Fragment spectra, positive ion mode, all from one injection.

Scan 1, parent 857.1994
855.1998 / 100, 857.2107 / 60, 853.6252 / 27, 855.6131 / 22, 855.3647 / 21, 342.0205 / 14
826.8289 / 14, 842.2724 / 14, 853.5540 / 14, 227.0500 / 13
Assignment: Unknown. tR 557 s.

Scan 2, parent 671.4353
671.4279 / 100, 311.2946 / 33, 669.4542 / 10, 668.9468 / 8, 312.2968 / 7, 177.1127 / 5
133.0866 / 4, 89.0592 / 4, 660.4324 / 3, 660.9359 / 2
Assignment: Small ions: 133.0866 C6H13O3+, 89.0592 C4H9O2+. tR 458 s.

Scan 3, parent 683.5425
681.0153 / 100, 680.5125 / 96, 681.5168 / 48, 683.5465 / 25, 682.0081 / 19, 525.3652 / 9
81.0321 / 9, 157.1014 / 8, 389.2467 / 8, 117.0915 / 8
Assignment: Small ions: 157.1014 C12H13+, 117.0915 C6H13O2+. tR 586 s.

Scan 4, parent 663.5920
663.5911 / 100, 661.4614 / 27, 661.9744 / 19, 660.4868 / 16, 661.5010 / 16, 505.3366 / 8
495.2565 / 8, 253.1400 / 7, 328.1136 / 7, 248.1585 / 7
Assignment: No confident match or formula. tR 555 s.

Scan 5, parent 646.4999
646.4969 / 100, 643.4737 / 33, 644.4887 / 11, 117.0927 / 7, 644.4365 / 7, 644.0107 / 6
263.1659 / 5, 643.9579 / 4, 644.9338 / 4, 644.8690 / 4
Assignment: Unassigned. tR 499 s.
